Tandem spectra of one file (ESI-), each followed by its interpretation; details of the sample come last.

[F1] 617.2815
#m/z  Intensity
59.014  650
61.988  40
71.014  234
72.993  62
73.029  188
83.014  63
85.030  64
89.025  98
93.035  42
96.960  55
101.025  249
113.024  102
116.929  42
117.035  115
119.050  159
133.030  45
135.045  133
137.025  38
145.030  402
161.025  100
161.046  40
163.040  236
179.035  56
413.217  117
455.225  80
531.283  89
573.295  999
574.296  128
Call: Likely formula C29H46O14 ([M-H]-, ion C29H45O14-). Confidence 0.83. Energy setting: 27.5.
Fragment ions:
m/z 59.014 C2H3O2-
m/z 71.014 C3H3O2-
m/z 72.993 C2HO3-
m/z 73.029 C3H5O2-
m/z 83.014 C4H3O2-
m/z 85.030 C4H5O2-
m/z 89.025 C3H5O3-
m/z 93.035 C6H5O-
m/z 101.025 C4H5O3-
m/z 113.024 C5H5O3-
m/z 117.035 C8H5O-
m/z 119.050 C8H7O-
m/z 133.030 C8H5O2-
m/z 135.045 C8H7O2-
m/z 145.030 C9H5O2-
m/z 161.025 C9H5O3-
m/z 161.046 C6H9O5-
m/z 163.040 C9H7O3-
m/z 179.035 C9H7O4-
m/z 531.283 C26H43O11- loss of C3H2O3

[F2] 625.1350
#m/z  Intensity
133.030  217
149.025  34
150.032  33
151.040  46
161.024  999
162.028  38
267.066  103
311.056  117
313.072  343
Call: Tentative formulas, best first: C34H25O12- (score 0.76, explains 90%). If right, neutral C34H26O12, [M-H]-. Under C34H25O12-: fragments: 313.072 C17H13O6-, 311.056 C17H11O6-, 267.066 C16H11O4-, 161.024 C9H5O3-, 151.040 C8H7O3-, 133.030 C8H5O2-. Energy setting: 27.5.

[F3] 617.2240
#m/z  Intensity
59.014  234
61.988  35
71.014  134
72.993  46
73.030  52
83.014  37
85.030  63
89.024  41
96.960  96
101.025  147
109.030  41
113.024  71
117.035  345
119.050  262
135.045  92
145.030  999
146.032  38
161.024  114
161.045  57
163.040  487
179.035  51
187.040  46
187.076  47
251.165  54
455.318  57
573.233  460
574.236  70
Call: Likely formula C31H38O13 ([M-H]-, ion C31H37O13-). Confidence 0.88. Energy setting: 27.5.
Fragment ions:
m/z 59.014 C2H3O2-
m/z 71.014 C3H3O2-
m/z 72.993 C2HO3-
m/z 73.030 C3H5O2-
m/z 85.030 C4H5O2-
m/z 89.024 C3H5O3-
m/z 101.025 C4H5O3-
m/z 109.030 C6H5O2-
m/z 113.024 C5H5O3-
m/z 117.035 C8H5O-
m/z 119.050 C8H7O-
m/z 135.045 C8H7O2-
m/z 145.030 C9H5O2-
m/z 161.024 C9H5O3-
m/z 161.045 C6H9O5-
m/z 163.040 C9H7O3-
m/z 179.035 C9H7O4-
m/z 187.040 C11H7O3-
m/z 187.076 C12H11O2-
m/z 251.165 C15H23O3-

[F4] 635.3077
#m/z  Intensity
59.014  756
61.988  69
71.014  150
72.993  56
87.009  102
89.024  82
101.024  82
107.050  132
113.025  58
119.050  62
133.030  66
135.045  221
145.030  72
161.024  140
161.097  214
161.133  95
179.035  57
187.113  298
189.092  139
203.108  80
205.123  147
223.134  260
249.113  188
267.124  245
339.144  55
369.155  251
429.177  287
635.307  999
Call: Likely formula C33H48O12 ([M-H]-, ion C33H47O12-). Confidence 0.75. Energy setting: 27.5.
Fragment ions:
m/z 59.014 C2H3O2-
m/z 71.014 C3H3O2-
m/z 72.993 C2HO3-
m/z 87.009 C3H3O3-
m/z 89.024 C3H5O3-
m/z 101.024 C4H5O3-
m/z 107.050 C7H7O-
m/z 113.025 C5H5O3-
m/z 119.050 C8H7O-
m/z 133.030 C8H5O2-
m/z 135.045 C8H7O2-
m/z 145.030 C9H5O2-
m/z 161.024 C9H5O3-
m/z 161.097 C11H13O-
m/z 161.133 C12H17-
m/z 179.035 C9H7O4-
m/z 187.113 C13H15O-
m/z 189.092 C12H13O2-
m/z 203.108 C13H15O2-
m/z 205.123 C13H17O2-
m/z 223.134 C13H19O3-
m/z 249.113 C14H17O4-
m/z 267.124 C14H19O5-
m/z 429.177 C20H29O10-
m/z 635.307 C33H47O12- (precursor)

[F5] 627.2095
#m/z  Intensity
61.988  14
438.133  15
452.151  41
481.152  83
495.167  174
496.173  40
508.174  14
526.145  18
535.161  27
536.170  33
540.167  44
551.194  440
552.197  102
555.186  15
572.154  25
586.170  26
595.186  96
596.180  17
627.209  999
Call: Neutral losses: CH4O to 595.186, C5H8O4 to 495.167, C6H10O4 to 481.152. Energy setting: 27.5.

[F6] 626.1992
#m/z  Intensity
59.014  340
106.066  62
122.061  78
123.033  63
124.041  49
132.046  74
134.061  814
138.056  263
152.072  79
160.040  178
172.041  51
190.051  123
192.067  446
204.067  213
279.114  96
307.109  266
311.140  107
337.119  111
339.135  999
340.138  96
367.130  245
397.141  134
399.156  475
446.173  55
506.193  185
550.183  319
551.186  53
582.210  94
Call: Fragments with one fitting formula: 152.072 C8H10NO2-, 138.056 C7H8NO2-, 122.061 C7H8NO-, 106.066 C7H8N-, 59.014 C2H3O2-. Energy setting: 27.5.

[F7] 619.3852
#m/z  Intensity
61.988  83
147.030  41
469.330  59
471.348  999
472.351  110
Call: Likely formula C35H56O9 ([M-H]-, ion C35H55O9-). Likely class: Prenol lipids. Confidence 0.82. Energy setting: 27.5.
Possible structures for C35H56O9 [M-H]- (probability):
CC1CCC2(C(=O)OC3OC(O)C(O)C(O)C3O)CCC3(C)C(=CCC4C5(C)CCC(O)C(C)(C)C5CCC43C)C2C1(C)O (13%)
something else (87%)
Fragment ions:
m/z 147.030 C5H7O5-
m/z 471.348 C30H47O4- loss of C5H8O5

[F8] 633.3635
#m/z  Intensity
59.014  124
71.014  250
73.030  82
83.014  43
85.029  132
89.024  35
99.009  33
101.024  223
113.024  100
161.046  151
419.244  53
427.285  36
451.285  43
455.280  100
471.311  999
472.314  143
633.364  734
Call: Tentative formulas, best first: C35H53O10- (score 0.29, explains 91%); C30H54ClN4O8- (score 0.17, explains 94%). Neutral losses: C6H10O5 to 471.311. Fragments with one fitting formula: 113.024 C5H5O3-, 101.024 C4H5O3-, 85.029 C4H5O2-, 73.030 C3H5O2-, 71.014 C3H3O2-, 59.014 C2H3O2-. Energy setting: 27.5.

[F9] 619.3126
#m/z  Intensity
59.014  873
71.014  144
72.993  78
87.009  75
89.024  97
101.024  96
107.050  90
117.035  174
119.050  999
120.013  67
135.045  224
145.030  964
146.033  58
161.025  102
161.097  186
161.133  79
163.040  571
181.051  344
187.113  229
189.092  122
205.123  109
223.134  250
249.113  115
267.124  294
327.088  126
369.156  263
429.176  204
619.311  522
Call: Tentative composition C33H47O11-. Confidence 0.66. Energy setting: 27.5.
Fragment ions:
m/z 59.014 C2H3O2-
m/z 71.014 C3H3O2-
m/z 72.993 C2HO3-
m/z 87.009 C3H3O3-
m/z 89.024 C3H5O3-
m/z 101.024 C4H5O3-
m/z 107.050 C7H7O-
m/z 117.035 C8H5O-
m/z 119.050 C8H7O-
m/z 135.045 C8H7O2-
m/z 145.030 C9H5O2-
m/z 161.025 C9H5O3-
m/z 161.097 C11H13O-
m/z 161.133 C12H17-
m/z 163.040 C9H7O3-
m/z 181.051 C9H9O4-
m/z 187.113 C13H15O-
m/z 189.092 C12H13O2-
m/z 205.123 C13H17O2-
m/z 223.134 C13H19O3-
m/z 249.113 C14H17O4-
m/z 267.124 C14H19O5-
m/z 327.088 C18H15O6-
m/z 369.156 C18H25O8-
m/z 429.176 C20H29O10- loss of C13H18O
m/z 619.311 C33H47O11- (precursor)

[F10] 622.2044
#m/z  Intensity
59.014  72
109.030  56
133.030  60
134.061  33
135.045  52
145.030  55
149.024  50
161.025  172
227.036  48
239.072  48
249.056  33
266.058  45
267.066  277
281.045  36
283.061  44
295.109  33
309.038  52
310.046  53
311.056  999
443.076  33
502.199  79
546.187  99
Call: Tentative composition C31H32N3O11-. Confidence 0.57. Energy setting: 27.5.
Fragment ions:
m/z 59.014 C2H3O2-
m/z 109.030 C6H5O2-
m/z 133.030 C8H5O2-
m/z 135.045 C8H7O2-
m/z 145.030 C9H5O2-
m/z 149.024 C8H5O3-
m/z 161.025 C9H5O3-
m/z 227.036 C13H7O4-
m/z 239.072 C15H11O3-
m/z 266.058 C14H8N3O3-
m/z 267.066 C16H11O4-
m/z 311.056 C17H11O6-
m/z 502.199 C28H28N3O6- loss of C3H4O5

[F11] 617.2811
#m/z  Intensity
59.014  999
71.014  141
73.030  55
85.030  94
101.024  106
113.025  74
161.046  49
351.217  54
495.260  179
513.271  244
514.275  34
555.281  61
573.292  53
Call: Tentative composition C29H45O14-. Confidence 0.90. Energy setting: 27.5.
Possible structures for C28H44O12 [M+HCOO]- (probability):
Picrasinoside G, COC1=CC(C)C2CC3OC(OC4OC(CO)C(O)C(O)C4O)CC4C(C)(O)C(OC)C(O)C(C2(C)C1=O)C34C (15%)
something else (85%)
Fragment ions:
m/z 59.014 C2H3O2-
m/z 71.014 C3H3O2-
m/z 73.030 C3H5O2-
m/z 85.030 C4H5O2-
m/z 101.024 C4H5O3-
m/z 113.025 C5H5O3-
m/z 161.046 C6H9O5-
m/z 495.260 C26H39O9- loss of C3H6O5
m/z 513.271 C26H41O10- loss of C3H4O4
m/z 573.292 C28H45O12- loss of CO2

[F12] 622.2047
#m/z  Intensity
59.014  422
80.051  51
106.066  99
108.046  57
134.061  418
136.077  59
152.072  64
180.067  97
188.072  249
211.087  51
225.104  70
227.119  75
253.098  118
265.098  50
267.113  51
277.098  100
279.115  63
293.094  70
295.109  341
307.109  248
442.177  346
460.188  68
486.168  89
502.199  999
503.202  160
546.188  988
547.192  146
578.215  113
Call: Tentative formulas, best first: C31H32N3O11- (score 0.18, explains 92%). Neutral losses: CO2 to 578.215. Fragments with one fitting formula: 136.077 C8H10NO-, 108.046 C6H6NO-, 106.066 C7H8N-, 80.051 C5H6N-, 59.014 C2H3O2-. Energy setting: 27.5.

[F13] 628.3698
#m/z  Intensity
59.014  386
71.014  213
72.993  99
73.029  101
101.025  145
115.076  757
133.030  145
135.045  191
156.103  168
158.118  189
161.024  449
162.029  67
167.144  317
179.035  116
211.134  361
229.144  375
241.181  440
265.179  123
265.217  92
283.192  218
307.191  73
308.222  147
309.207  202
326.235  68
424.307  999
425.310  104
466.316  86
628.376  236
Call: Fragments with one fitting formula: 167.144 C11H19O-, 156.103 C8H14NO2-, 115.076 C6H11O2-, 101.025 C4H5O3-, 73.029 C3H5O2-, 72.993 C2HO3-, 71.014 C3H3O2-, 59.014 C2H3O2-. Energy setting: 27.5.

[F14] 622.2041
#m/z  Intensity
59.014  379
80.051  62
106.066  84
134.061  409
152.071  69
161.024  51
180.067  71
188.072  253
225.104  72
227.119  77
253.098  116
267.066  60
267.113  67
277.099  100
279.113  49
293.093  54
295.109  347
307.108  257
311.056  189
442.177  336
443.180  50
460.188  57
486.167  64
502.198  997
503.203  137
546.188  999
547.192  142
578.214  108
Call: Fragments with one fitting formula: 106.066 C7H8N-, 80.051 C5H6N-, 59.014 C2H3O2-. Energy setting: 27.5.

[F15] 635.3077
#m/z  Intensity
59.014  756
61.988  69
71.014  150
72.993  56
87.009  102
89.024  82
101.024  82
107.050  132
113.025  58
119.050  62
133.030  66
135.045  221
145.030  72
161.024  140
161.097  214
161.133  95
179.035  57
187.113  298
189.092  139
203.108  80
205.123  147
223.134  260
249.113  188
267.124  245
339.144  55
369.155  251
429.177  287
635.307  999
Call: Likely formula C33H48O12 ([M-H]-, ion C33H47O12-). Confidence 0.75. Energy setting: 27.5.
Fragment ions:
m/z 59.014 C2H3O2-
m/z 71.014 C3H3O2-
m/z 72.993 C2HO3-
m/z 87.009 C3H3O3-
m/z 89.024 C3H5O3-
m/z 101.024 C4H5O3-
m/z 107.050 C7H7O-
m/z 113.025 C5H5O3-
m/z 119.050 C8H7O-
m/z 133.030 C8H5O2-
m/z 135.045 C8H7O2-
m/z 145.030 C9H5O2-
m/z 161.024 C9H5O3-
m/z 161.097 C11H13O-
m/z 161.133 C12H17-
m/z 179.035 C9H7O4-
m/z 187.113 C13H15O-
m/z 189.092 C12H13O2-
m/z 203.108 C13H15O2-
m/z 205.123 C13H17O2-
m/z 223.134 C13H19O3-
m/z 249.113 C14H17O4-
m/z 267.124 C14H19O5-
m/z 429.177 C20H29O10-
m/z 635.307 C33H47O12- (precursor)

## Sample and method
Source given for the study: Perilla frutescens
MS platform: Q Exactive
Data set: Reference metabolome of Perilla frutescens, several tissues, redundant spectra removed
